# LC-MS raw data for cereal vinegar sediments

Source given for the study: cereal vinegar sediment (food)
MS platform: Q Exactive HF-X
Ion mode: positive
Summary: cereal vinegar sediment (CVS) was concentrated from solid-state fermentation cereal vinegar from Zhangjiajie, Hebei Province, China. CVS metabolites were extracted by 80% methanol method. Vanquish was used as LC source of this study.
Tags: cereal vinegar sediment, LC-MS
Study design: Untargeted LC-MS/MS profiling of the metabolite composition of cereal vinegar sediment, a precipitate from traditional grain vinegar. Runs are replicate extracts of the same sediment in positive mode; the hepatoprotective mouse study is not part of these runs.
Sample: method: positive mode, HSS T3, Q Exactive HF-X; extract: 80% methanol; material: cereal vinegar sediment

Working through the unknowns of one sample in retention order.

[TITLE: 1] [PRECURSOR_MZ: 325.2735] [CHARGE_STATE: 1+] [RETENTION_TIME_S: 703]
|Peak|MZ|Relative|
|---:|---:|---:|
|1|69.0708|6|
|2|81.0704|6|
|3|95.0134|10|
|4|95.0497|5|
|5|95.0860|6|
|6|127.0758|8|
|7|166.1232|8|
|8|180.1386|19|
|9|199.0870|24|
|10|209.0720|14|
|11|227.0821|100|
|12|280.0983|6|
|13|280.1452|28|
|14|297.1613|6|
Best ion formula, uncertain: C20H37O3+. Another ion of the same compound would help confirm this. Much of the strong signal is not assigned to this ion.

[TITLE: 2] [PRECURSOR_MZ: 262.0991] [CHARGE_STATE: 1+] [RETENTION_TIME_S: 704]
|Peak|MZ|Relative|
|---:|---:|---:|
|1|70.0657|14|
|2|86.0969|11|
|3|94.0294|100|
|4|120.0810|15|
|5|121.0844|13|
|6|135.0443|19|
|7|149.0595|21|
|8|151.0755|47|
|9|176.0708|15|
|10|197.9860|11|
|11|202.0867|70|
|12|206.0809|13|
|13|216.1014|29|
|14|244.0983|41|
Low-mass fragments fit 120.0810 C8H10N+, 94.0294 C5H4NO+, 70.0657 C4H8N+. Formula: undetermined. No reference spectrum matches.

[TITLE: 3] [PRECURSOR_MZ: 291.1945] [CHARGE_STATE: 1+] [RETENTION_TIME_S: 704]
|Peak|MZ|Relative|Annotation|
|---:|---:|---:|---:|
|1|81.0342|96|C5H5O+|
|2|81.0703|42|C6H9+|
|3|95.0863|31|C7H11+|
|4|149.0963|38|C10H13O+|
|5|161.0965|32|C11H13O+|
|6|163.0755|35|C10H11O2+|
|7|179.1189|87||
|8|189.0545|32||
|9|214.0873|39||
|10|226.9261|34||
|11|263.2008|36|C17H27O2+|
|12|273.1580|51||
|13|273.1875|100||
|14|291.1983|65|precursor|
Best ion formula, uncertain: C18H27O3+.

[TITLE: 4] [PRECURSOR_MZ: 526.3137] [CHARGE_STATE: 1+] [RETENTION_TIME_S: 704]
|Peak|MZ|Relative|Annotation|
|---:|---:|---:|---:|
|1|57.0706|7|C4H9+|
|2|60.0450|6|C2H6NO+|
|3|71.0865|7|C5H11+|
|4|81.0703|8|C6H9+|
|5|83.0861|5|C6H11+|
|6|88.0400|34|C3H6NO2+|
|7|97.1014|7|C7H13+|
|8|106.0504|18|C3H8NO3+|
|9|142.0273|7|C2H9NO4P+|
|10|155.0110|20|C3H8O5P+|
|11|165.0905|6||
|12|173.0223|7|C3H10O6P+|
|13|341.3055|100|C21H41O3+|
|14|354.2993|10||
A weak lead: LPS 18:0, C24H48NO9P, [M+H]+.

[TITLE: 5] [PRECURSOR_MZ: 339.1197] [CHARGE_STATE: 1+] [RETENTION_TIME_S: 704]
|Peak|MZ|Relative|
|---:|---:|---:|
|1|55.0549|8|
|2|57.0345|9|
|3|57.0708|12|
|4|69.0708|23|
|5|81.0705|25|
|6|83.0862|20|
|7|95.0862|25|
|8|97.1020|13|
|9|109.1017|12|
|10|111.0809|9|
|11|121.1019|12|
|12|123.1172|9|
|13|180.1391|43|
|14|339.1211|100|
Low-mass fragments fit 123.1172 C9H15+, 121.1019 C9H13+, 111.0809 C7H11O+, 109.1017 C8H13+, 97.1020 C7H13+, 95.0862 C7H11+, 83.0862 C6H11+, 81.0705 C6H9+, 55.0549 C4H7+. Formula: undetermined. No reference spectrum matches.

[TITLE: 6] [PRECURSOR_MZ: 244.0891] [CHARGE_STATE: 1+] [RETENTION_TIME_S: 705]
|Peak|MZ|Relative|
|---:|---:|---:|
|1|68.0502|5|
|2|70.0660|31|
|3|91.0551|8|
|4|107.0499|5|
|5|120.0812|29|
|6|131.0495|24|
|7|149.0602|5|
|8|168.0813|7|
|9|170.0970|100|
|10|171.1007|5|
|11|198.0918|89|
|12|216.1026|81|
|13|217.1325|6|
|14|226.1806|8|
Low-mass fragments fit 170.0970 C12H12N+, 91.0551 C7H7+. Formula: undetermined. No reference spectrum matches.

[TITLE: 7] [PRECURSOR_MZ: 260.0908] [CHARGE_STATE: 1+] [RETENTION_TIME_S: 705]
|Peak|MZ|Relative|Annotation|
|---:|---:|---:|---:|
|1|70.0659|13|C4H8N+|
|2|109.0290|100|C6H5O2+|
|3|120.0814|21|C8H10N+|
|4|136.0762|34|C8H10NO+|
|5|136.9221|14||
|6|154.9325|17||
|7|162.0918|10|C10H12NO+|
|8|172.9431|17||
|9|177.9489|13||
|10|195.9586|27||
|11|214.0872|13|C13H12NO2+|
|12|214.1266|21||
|13|242.0798|19||
|14|260.0926|27|precursor|
Ion C14H14NO4+, likely [M+H]+ of C14H13NO4; structure open.

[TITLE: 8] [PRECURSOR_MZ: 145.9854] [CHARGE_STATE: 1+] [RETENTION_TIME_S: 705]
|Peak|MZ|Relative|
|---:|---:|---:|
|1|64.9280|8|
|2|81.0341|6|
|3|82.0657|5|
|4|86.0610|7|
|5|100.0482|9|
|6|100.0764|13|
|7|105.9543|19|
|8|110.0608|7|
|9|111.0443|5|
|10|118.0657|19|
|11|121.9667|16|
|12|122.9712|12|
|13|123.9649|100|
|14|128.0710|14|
Formula: undetermined. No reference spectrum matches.

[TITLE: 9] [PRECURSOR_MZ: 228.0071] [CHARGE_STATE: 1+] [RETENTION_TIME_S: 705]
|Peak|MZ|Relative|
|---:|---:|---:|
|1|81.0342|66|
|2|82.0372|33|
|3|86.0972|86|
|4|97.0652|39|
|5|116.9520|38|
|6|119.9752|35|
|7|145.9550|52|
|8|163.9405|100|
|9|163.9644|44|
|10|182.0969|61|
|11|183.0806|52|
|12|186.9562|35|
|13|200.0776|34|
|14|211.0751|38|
Low-mass fragments fit 81.0342 C5H5O+. Formula: undetermined. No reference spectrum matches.

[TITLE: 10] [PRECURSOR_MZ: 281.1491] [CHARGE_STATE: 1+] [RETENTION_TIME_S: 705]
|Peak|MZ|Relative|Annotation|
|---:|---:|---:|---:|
|1|135.0921|6|C8H11N2+|
|2|149.1077|5|C9H13N2+|
|3|177.1027|32|C10H13N2O+|
|4|195.1131|100|C10H15N2O2+|
Best ion formula, uncertain: C14H21N2O4+.

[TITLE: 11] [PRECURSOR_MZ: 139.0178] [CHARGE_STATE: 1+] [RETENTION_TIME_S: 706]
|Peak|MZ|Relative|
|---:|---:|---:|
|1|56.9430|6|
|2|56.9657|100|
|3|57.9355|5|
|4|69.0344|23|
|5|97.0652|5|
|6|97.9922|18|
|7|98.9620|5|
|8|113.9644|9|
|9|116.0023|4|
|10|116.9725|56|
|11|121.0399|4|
Reads as inorganic or metal-containing ion.

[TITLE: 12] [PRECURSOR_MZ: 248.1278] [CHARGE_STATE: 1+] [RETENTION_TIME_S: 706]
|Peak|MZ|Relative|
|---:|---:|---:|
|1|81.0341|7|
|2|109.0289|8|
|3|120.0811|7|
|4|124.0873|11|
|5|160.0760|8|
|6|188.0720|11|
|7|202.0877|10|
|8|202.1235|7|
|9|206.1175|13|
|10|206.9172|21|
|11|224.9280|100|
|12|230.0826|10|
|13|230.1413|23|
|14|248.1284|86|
Best ion formula, uncertain: C14H18NO3+. Another ion of the same compound would help confirm this.

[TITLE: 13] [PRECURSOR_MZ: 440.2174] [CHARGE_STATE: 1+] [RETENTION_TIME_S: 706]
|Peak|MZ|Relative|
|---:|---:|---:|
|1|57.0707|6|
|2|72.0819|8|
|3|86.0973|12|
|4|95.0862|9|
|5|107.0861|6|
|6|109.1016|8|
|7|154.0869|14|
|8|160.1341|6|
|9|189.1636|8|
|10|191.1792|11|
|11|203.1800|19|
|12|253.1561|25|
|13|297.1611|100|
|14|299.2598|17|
Candidate ion formulas, none certain: C24H30N3O5+, score 0.72. The first would be C24H29N3O5 as [M+H]+. If C24H30N3O5+: peaks explained: 297.1611 C18H21N2O2+, 253.1561 C13H21N2O3+, 203.1800 C15H23+, 189.1636 C14H21+, 160.1341 C8H18NO2+, 154.0869 C8H12NO2+, 109.1016 C8H13+, 107.0861 C8H11+, 95.0862 C7H11+, 86.0973 C5H12N+, 72.0819 C4H10N+, 57.0707 C4H9+. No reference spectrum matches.

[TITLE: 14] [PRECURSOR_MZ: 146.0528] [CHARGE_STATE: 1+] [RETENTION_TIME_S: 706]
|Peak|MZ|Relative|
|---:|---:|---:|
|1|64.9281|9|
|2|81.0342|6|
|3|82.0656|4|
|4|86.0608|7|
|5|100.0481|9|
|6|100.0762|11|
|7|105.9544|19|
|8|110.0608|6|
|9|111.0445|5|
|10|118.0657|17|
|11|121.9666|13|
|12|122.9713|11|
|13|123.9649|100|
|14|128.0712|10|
Best ion formula, uncertain: C6H9O4+. The selected precursor is its M+1 isotope peak.

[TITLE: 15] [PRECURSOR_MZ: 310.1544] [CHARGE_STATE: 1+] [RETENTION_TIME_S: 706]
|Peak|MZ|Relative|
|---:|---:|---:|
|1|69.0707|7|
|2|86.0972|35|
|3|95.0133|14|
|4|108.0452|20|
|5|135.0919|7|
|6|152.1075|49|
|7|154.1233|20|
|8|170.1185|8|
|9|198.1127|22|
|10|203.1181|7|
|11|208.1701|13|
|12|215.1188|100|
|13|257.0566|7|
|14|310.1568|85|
Candidate ion formulas, none certain: C18H20N3O2+, score 0.85. The first would be C18H19N3O2 as [M+H]+. If C18H20N3O2+: assigned ions: 215.1188 C13H15N2O+, 203.1181 C12H15N2O+, 152.1075 C9H14NO+, 135.0919 C8H11N2+, 108.0452 C6H6NO+, 95.0133 C5H3O2+, 86.0972 C5H12N+, 69.0707 C5H9+. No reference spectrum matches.

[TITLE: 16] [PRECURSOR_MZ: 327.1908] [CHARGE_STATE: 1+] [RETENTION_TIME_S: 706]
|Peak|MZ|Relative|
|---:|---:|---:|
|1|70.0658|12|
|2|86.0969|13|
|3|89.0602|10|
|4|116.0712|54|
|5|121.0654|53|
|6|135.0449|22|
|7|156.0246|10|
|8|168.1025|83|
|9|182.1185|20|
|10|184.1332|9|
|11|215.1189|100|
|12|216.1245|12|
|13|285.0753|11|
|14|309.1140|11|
Candidate ion formulas, none certain: C16H27N2O5+, score 0.53. The first would be C16H26N2O5 as [M+H]+. If C16H27N2O5+: fragments: 215.1189 C13H15N2O+, 184.1332 C10H18NO2+, 182.1185 C10H16NO2+, 168.1025 C9H14NO2+, 135.0449 C8H7O2+, 121.0654 C8H9O+, 116.0712 C5H10NO2+, 89.0602 C4H9O2+, 86.0969 C5H12N+, 70.0658 C4H8N+. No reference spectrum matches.

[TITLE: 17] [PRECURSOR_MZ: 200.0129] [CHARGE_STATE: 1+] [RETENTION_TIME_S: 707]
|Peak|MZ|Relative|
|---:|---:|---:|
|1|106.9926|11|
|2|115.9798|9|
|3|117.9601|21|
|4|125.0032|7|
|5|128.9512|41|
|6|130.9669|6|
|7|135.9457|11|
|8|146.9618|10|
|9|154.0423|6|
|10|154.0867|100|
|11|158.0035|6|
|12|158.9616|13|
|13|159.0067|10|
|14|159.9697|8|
Formula: undetermined. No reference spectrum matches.

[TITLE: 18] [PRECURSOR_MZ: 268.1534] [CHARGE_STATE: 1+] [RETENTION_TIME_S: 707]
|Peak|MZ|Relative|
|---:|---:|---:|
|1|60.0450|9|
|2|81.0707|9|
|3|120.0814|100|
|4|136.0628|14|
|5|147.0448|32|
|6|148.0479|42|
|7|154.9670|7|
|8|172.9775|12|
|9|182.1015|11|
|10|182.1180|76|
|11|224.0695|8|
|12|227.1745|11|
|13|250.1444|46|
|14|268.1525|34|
Losses from the precursor: H2O to 250.1444. Candidate ion formulas, none certain: C14H22NO4+, score 0.87. The first would be C14H21NO4 as [M+H]+. If C14H22NO4+: fragment formulas: 250.1444 C14H20NO3+, 182.1180 C10H16NO2+, 147.0448 C9H7O2+, 120.0814 C8H10N+, 81.0707 C6H9+, 60.0450 C2H6NO+. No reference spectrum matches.

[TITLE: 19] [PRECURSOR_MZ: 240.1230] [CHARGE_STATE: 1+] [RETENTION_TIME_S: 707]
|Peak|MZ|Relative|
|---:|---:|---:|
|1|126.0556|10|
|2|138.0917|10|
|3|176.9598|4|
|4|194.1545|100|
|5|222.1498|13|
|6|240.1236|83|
Best ion formula, uncertain: C12H18NO4+.

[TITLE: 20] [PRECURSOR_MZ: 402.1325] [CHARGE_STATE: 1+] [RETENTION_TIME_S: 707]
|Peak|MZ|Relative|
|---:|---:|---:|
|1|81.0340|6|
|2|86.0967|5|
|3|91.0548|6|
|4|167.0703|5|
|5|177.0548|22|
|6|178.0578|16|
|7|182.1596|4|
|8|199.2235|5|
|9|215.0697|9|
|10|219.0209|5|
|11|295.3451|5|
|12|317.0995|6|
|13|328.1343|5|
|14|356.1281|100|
Losses from the precursor: CH2O2 to 356.1281. Low-mass fragments fit 91.0548 C7H7+, 86.0967 C5H12N+, 81.0340 C5H5O+. Formula: undetermined. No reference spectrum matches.

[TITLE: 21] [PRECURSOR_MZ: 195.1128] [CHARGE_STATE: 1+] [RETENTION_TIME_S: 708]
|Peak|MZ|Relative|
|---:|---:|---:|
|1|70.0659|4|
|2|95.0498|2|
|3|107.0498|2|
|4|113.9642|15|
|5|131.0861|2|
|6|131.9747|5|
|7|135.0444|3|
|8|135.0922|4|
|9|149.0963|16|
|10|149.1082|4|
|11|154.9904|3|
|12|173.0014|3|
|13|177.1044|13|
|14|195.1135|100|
Ion C10H15N2O2+, likely [M+H]+ of C10H14N2O2; structure open.

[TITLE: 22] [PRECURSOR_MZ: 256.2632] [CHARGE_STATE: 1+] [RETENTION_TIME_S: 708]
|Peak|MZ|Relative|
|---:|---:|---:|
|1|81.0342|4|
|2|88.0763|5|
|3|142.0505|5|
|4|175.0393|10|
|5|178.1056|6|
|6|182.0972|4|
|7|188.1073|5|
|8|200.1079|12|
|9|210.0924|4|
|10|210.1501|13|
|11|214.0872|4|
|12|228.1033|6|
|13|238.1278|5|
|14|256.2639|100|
Best ion formula, uncertain: C16H34NO+.

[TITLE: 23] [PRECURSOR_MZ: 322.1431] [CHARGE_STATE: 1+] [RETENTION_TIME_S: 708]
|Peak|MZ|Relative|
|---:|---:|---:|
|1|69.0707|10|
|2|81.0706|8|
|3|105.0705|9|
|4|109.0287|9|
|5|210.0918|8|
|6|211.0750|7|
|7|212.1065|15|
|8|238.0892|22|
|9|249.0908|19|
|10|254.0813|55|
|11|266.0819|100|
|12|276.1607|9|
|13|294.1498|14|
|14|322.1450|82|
Losses from the precursor: CO to 294.1498, C4H8 to 266.0819, C5H8 to 254.0813. Low-mass fragments fit 109.0287 C6H5O2+, 105.0705 C8H9+, 81.0706 C6H9+, 69.0707 C5H9+. Candidate ion formulas, none certain: C12H24N3O5S+, score 0.13. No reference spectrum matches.

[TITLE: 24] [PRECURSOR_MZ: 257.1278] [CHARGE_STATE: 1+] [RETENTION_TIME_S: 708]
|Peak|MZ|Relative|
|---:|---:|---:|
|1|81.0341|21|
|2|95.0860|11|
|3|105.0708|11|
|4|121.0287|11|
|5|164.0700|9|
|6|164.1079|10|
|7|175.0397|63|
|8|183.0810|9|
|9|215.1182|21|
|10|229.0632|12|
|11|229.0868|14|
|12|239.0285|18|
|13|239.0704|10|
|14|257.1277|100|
Losses from the precursor: C2H2O to 215.1182. Low-mass fragments fit 164.1079 C10H14NO+, 105.0708 C8H9+, 95.0860 C7H11+, 81.0341 C5H5O+. Formula: undetermined. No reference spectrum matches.

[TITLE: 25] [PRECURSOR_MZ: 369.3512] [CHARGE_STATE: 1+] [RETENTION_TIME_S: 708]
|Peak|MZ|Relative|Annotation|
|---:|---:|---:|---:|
|1|57.0706|12|C4H9+|
|2|81.0706|15|C6H9+|
|3|83.0861|11|C6H11+|
|4|95.0861|23|C7H11+|
|5|109.1018|26|C8H13+|
|6|135.1173|24|C10H15+|
|7|147.1174|39|C11H15+|
|8|149.1335|11|C11H17+|
|9|161.1330|28|C12H17+|
|10|175.1486|11|C13H19+|
|11|215.1803|11|C16H23+|
|12|267.0854|26||
|13|323.1480|100||
|14|369.3521|66|precursor|
The ion is C27H45+.

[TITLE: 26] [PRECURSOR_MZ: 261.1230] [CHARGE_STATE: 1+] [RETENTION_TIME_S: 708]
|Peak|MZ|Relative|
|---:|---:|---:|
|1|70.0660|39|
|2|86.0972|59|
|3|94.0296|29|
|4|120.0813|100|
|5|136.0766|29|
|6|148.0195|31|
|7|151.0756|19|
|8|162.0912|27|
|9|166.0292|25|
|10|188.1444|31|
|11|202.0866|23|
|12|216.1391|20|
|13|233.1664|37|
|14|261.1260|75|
Low-mass fragments fit 136.0766 C8H10NO+, 120.0813 C8H10N+, 94.0296 C5H4NO+, 86.0972 C5H12N+. Possible markers: 136.0766 (tyrosine immonium), 120.0813 (phenylalanine immonium), 86.0972 (leucine or isoleucine immonium). Formula: undetermined. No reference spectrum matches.

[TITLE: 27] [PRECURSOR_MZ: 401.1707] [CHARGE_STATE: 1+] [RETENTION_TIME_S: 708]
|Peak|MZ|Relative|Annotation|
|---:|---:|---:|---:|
|1|145.0289|13|C9H5O2+|
|2|147.0923|12|C9H11N2+|
|3|177.0552|100|C10H9O3+|
|4|207.1132|6|C11H15N2O2+|
|5|287.2227|10||
|6|356.1282|10||
Best ion formula, uncertain: C21H25N2O6+.

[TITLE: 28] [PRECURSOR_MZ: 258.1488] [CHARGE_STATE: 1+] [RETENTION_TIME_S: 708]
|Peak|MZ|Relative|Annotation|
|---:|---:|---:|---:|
|1|96.0815|6|C6H10N+|
|2|105.0705|10|C8H9+|
|3|121.0290|9|C7H5O2+|
|4|126.0557|6|C6H8NO2+|
|5|139.0866|8||
|6|164.0715|15|C9H10NO2+|
|7|164.1076|19|C10H14NO+|
|8|191.0348|11||
|9|212.1086|6|C14H14NO+|
|10|216.1031|7|C13H14NO2+|
|11|230.1192|14|C14H16NO2+|
|12|240.0675|7||
|13|240.1019|6||
|14|258.1493|100|precursor|
Best ion formula, uncertain: C16H20NO2+.

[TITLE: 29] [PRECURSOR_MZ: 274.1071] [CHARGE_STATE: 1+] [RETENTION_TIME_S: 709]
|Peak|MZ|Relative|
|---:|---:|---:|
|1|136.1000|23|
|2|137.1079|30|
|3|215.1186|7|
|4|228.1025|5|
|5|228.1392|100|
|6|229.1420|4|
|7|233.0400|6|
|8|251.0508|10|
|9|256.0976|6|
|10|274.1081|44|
Reads as calcium adduct ion (CaC9H20N3O4+).
